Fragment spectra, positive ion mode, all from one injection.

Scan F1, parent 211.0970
88.953=5 105.034=51 [C7H5O+] 106.037=5 149.060=100 [C9H9O2+ (loss of C2H6O2)] 150.064=11 168.077=5
ID: Tentatively 2-(2-Hydroxyethoxy)ethyl benzoate, O=C(OCCOCCO)c1ccccc1 (C11H14O4, [M+H]+). Likely class: Benzene and substituted derivatives. Eluted at 2.0 min.
Candidates for C11H14O4 [M+H]+, with the chance of each: 2-(2-Hydroxyethoxy)ethyl benzoate, O=C(OCCOCCO)c1ccccc1 61%; something else 39%

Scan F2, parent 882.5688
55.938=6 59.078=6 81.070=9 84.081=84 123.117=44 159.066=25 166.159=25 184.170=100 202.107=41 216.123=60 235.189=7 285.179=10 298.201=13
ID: By mass alone: 166.159 C11H20N+, 123.117 C9H15+, 84.081 C5H10N+, 81.070 C6H9+. Possible markers: 84.081 (lysine or pipecolate immonium). Formula: undetermined. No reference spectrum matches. Eluted at 2.0 min.

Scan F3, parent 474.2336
81.070=14 [C6H9+] 84.081=13 [C5H10N+] 99.044=8 [C5H7O2+] 102.091=14 [C5H12NO+] 115.039=8 [C5H7O3+] 123.117=47 [C9H15+] 159.065=29 [C7H11O4+] 176.091=5 [C7H14NO4+] 203.055=17 [C8H11O6+] 216.123=100 [C10H18NO4+] 217.127=14 260.113=73 [C11H18NO6+] 261.117=9 474.234=42 [C22H36NO10+ precursor]
ID: Best ion formula, uncertain: C22H36NO10+. Eluted at 2.0 min.

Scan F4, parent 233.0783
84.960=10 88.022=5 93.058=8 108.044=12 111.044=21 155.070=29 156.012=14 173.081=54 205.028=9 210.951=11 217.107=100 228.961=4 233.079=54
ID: Reads as inorganic or metal-containing ion. This scan alone may not settle the call. Eluted at 2.1 min.

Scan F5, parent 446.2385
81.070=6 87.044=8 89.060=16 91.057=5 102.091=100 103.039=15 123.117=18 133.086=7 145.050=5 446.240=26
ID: Candidate ion formulas, none certain: C21H36NO9+, score 0.76. Under C21H36NO9+: assigned ions: 145.050 C6H9O4+, 133.086 C6H13O3+, 123.117 C9H15+, 103.039 C4H7O3+, 89.060 C4H9O2+, 87.044 C4H7O2+, 81.070 C6H9+. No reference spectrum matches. Eluted at 1.9 min.

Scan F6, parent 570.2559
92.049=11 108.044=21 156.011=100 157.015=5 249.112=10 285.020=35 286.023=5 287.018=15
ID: Best ion formula, uncertain: C27H40NO12+. This scan alone may not settle the call. Some main peaks are unassigned, so the spectrum may be mixed. Eluted at 2.1 min.

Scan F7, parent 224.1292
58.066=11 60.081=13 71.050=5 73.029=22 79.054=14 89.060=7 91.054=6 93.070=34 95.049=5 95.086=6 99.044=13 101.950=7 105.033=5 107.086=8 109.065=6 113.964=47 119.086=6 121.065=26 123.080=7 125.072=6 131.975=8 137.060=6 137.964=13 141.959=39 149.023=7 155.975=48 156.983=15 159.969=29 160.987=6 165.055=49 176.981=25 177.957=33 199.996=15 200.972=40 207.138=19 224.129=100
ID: Best ion formula, uncertain: C12H18NO3+. This scan alone may not settle the call. Some main peaks are unassigned, so the spectrum may be mixed. Eluted at 1.9 min.

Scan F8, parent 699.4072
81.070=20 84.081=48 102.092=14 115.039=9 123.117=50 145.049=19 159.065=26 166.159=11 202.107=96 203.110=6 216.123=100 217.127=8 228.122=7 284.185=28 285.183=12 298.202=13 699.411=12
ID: By mass alone: 166.159 C11H20N+, 123.117 C9H15+, 115.039 C5H7O3+, 102.092 C5H12NO+, 84.081 C5H10N+, 81.070 C6H9+. Possible markers: 84.081 (lysine or pipecolate immonium). Formula: undetermined. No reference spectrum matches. Eluted at 2.0 min.

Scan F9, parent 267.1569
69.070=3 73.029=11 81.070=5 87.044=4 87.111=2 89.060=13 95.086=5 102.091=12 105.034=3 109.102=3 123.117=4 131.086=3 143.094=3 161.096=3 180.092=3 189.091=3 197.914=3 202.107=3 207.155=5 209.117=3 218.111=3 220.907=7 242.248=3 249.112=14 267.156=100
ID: Best ion formula, uncertain: C13H24NaO4+. Eluted at 2.0 min.

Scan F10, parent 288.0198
92.050=27 [C6H6N+] 108.044=42 [C6H6NO+] 109.048=4 156.011=100 [C6H6NO2S+] 157.015=11 158.007=20
ID: Tentatively Cc1onc(NS(=O)(=O)c2ccc(N)cc2)c1Cl (C10H10ClN3O3S, [M+H]+). Eluted at 2.1 min.
Candidates for C10H10ClN3O3S [M+H]+, with the chance of each: Cc1onc(NS(=O)(=O)c2ccc(N)cc2)c1Cl 67%; something else 33%

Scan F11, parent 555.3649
58.066=67 [C3H8N+] 84.081=100 [C5H10N+] 103.027=7 123.117=49 [C9H15+] 140.143=35 [C9H18N+] 142.055=6 166.159=29 [C11H20N+] 216.123=39 [C10H18NO4+] 249.112=9 [C14H17O4+] 298.200=78 [C16H28NO4+] 299.205=10 341.242=9 [C18H33N2O4+] 357.322=7 381.436=7 423.324=24 [C24H43N2O4+] 555.366=50 [C29H51N2O8+ precursor]
ID: Likely formula C29H50N2O8 ([M+H]+, ion C29H51N2O8+). Eluted at 1.9 min.

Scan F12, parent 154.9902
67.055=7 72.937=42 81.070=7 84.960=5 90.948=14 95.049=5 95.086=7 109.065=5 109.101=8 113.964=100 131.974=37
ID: Reads as inorganic or metal-containing ion. Eluted at 2.0 min.

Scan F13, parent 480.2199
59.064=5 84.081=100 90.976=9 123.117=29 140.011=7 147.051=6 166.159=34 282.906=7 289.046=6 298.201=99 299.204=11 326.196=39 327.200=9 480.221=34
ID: By mass alone: 166.159 C11H20N+, 123.117 C9H15+, 84.081 C5H10N+. Possible markers: 84.081 (lysine or pipecolate immonium). Formula: undetermined. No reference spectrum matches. Eluted at 2.1 min.

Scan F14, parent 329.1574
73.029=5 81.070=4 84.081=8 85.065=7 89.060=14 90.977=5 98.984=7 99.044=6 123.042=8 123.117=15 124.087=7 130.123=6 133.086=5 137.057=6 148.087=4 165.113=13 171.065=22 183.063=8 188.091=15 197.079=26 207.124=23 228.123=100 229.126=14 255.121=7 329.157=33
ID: By mass alone: 130.123 C7H16NO+, 124.087 C6H10N3+, 123.117 C9H15+, 99.044 C5H7O2+, 89.060 C4H9O2+, 85.065 C5H9O+, 84.081 C5H10N+, 73.029 C3H5O2+. Candidate ion formulas, none certain: C12H21N6O5+, score 0.21. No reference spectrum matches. Eluted at 1.9 min.

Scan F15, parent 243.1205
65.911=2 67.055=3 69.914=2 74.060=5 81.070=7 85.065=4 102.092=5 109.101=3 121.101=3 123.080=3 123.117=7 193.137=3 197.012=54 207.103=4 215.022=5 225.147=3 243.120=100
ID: By mass alone: 102.092 C5H12NO+, 81.070 C6H9+, 74.060 C3H8NO+, 67.055 C5H7+. Formula: undetermined. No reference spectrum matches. Eluted at 2.1 min.

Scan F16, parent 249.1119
73.028=5 [C3H5O2+] 74.097=4 84.960=6 105.034=7 [C7H5O+] 114.985=5 124.087=10 129.070=6 [C10H9+] 131.050=6 [C9H7O+] 131.086=8 [C10H11+] 136.010=6 159.081=20 [C11H11O+ (loss of C3H6O3)] 161.096=46 [C11H13O+ (loss of C3H4O3)] 187.075=7 [C12H11O2+ (loss of C2H6O2)] 203.938=5 207.101=5 [C12H15O3+ (loss of C2H2O)] 220.949=5 226.923=7 226.954=9 249.112=100 [C14H17O4+ precursor]
ID: Best ion formula, uncertain: C14H17O4+. Eluted at 2.0 min.
Candidates for C14H16O4 [M+H]+, with the chance of each: COC(=O)C1(C)CCc2cc(OC)ccc2C1=O 35%; COC(=O)C1(C)CCc2ccc(OC)cc2C1=O 5%; something else 60%

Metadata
MS platform: Q Exactive
Study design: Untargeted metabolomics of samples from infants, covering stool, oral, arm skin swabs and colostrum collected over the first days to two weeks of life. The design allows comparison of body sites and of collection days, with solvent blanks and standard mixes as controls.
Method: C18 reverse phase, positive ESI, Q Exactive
Run type: blank
MassIVE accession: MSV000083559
